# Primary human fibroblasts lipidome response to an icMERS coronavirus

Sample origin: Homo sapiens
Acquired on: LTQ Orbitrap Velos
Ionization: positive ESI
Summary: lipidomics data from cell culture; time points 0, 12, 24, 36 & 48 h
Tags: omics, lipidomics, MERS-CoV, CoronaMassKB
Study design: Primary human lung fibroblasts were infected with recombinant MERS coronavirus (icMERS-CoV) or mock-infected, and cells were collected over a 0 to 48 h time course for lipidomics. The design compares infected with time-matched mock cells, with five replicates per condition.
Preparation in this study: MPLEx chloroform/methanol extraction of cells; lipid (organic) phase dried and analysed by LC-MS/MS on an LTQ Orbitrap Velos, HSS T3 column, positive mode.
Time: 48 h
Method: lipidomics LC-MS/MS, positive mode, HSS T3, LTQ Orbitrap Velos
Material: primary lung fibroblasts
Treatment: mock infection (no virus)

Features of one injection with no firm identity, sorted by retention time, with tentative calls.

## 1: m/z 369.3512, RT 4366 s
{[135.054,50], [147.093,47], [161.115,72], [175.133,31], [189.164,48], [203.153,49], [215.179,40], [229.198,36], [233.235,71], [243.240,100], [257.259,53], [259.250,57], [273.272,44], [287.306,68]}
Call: Ion formula C27H45+; adduct and structure open. This scan alone may not settle the call. Some main peaks are unassigned, so the spectrum may be mixed.

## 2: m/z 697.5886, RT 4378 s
{[95.085,20] [C7H11+], [107.085,8] [C8H11+], [109.101,17] [C8H13+], [121.101,11] [C9H13+], [123.117,8] [C9H15+], [135.117,17] [C10H15+], [147.117,30] [C11H15+], [149.132,16] [C11H17+], [161.133,33] [C12H17+], [175.148,16] [C13H19+], [329.245,100] [C20H34NaO2+], [369.352,33] [C27H45+], [580.638,40], [697.589,23] [precursor]}
Call: C47H78NaO2+; most likely C47H78O2 as [M+Na]+. No structure assigned.

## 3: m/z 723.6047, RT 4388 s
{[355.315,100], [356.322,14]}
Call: Best ion formula, uncertain: C49H80NaO2+. This scan alone may not settle the call. Some main peaks are unassigned, so the spectrum may be mixed.

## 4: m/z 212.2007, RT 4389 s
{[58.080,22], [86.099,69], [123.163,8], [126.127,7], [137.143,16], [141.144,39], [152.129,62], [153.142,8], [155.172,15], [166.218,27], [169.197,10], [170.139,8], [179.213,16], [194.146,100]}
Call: Best ion formula, uncertain: C13H26NO+. Some main peaks are unassigned, so the spectrum may be mixed.

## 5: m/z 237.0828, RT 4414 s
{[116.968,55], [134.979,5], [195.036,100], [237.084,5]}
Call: Probably not a sample metabolite as such: calcium adduct ion, CaC8H21O3S+.

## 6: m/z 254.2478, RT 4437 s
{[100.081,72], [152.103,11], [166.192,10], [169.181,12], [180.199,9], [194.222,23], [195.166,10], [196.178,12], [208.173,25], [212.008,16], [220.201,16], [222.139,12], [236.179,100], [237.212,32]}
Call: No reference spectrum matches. No formula scored well.

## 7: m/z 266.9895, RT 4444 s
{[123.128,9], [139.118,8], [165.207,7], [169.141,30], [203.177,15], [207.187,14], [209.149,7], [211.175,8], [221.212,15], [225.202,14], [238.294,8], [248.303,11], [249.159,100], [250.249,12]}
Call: Reads as inorganic or metal-containing ion. This scan alone may not settle the call.

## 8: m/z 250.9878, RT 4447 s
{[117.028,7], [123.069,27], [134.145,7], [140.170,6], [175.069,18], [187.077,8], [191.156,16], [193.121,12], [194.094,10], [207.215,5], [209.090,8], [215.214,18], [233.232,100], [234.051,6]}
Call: Reads as inorganic or metal-containing ion. This scan alone may not settle the call.
